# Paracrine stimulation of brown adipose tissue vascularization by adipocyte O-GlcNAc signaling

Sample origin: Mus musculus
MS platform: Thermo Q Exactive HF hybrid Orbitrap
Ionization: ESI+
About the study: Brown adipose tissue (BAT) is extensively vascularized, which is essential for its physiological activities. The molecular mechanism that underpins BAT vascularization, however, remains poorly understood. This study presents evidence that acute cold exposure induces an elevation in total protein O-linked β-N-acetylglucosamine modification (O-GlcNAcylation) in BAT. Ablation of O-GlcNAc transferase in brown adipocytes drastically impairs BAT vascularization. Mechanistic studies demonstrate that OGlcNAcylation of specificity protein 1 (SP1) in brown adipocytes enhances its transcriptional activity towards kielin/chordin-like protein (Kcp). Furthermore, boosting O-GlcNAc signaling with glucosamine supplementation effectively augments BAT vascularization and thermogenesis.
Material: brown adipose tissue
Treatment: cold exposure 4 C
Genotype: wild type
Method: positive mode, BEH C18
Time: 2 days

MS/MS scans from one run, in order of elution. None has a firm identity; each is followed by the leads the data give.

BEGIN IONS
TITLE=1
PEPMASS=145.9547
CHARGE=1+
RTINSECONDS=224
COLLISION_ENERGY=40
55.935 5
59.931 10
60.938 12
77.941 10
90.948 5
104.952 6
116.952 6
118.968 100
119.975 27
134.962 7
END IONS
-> Reads as inorganic or metal-containing ion.

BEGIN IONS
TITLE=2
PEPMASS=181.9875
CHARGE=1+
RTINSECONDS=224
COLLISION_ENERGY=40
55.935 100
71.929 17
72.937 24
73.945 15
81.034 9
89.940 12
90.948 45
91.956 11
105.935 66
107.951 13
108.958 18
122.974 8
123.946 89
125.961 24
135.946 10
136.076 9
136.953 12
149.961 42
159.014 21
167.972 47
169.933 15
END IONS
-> Reads as inorganic or metal-containing ion.

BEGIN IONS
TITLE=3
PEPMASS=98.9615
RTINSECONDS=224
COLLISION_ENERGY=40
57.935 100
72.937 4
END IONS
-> Reads as inorganic or metal-containing ion. The spectrum may be mixed.

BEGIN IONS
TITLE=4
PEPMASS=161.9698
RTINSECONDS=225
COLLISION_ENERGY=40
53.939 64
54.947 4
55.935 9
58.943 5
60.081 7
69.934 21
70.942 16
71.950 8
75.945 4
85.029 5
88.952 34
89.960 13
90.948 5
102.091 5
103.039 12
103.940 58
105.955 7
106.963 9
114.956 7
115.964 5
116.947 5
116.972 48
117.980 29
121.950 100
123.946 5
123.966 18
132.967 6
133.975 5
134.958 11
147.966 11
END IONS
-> Reads as inorganic or metal-containing ion.

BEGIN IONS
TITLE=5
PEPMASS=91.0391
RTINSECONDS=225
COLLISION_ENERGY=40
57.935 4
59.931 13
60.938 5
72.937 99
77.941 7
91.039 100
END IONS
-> C3H7O3+; most likely C3H6O3 as [M+H]+. No structure assigned.

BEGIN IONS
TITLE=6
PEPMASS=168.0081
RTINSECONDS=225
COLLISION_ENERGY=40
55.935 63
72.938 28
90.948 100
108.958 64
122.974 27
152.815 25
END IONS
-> Reads as inorganic or metal-containing ion.

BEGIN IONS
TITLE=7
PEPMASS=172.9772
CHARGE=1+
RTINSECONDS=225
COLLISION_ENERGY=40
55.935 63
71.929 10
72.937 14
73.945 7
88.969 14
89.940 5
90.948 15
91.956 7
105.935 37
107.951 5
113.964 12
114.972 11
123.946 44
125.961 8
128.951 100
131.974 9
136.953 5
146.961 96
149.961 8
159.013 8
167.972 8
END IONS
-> Reads as inorganic or metal-containing ion.

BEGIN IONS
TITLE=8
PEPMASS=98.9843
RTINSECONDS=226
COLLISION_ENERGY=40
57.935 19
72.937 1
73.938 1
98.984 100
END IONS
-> Reads as inorganic or metal-containing ion.

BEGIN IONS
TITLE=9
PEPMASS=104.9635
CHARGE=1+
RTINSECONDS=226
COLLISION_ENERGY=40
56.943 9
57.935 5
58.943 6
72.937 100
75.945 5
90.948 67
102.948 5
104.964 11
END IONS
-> Reads as inorganic or metal-containing ion.

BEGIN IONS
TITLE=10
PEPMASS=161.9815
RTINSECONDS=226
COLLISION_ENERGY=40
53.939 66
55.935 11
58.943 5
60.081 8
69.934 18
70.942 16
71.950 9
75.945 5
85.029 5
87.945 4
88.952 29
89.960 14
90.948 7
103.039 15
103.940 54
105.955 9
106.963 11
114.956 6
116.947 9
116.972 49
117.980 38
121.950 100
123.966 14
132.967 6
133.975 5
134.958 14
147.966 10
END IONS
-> Reads as inorganic or metal-containing ion. The spectrum may be mixed.

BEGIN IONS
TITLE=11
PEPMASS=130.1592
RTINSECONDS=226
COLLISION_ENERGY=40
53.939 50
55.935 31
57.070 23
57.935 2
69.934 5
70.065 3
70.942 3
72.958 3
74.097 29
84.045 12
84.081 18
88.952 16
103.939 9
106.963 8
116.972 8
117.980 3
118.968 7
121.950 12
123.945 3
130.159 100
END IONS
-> Ion formula probably C8H20N+.

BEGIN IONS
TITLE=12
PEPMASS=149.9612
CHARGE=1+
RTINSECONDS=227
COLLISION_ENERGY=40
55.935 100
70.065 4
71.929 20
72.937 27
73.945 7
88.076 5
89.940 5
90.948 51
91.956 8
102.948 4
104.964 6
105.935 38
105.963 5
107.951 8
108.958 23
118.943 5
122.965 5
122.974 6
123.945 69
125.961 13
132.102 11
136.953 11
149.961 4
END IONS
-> Reads as inorganic or metal-containing ion.

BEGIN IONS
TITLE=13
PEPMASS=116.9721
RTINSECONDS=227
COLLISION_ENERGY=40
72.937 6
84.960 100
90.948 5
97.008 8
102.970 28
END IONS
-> Reads as inorganic or metal-containing ion. The spectrum may be mixed.

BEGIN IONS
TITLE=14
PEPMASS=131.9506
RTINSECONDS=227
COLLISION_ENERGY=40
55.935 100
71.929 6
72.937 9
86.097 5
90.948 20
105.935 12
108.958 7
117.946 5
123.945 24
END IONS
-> Reads as inorganic or metal-containing ion.

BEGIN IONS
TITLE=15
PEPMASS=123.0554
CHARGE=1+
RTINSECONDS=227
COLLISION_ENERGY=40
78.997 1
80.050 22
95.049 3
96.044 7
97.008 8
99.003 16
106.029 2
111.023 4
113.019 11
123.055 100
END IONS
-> [M+H]+ of C6H6N2O, probably Nicotinamide, NC(=O)c1cccnc1.

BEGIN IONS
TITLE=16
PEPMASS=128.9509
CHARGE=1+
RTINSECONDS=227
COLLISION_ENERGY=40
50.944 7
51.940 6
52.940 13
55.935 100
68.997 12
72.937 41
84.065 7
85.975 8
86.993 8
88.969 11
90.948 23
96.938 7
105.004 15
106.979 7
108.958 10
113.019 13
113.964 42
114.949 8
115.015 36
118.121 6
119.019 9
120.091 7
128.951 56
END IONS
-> Reads as inorganic or metal-containing ion.
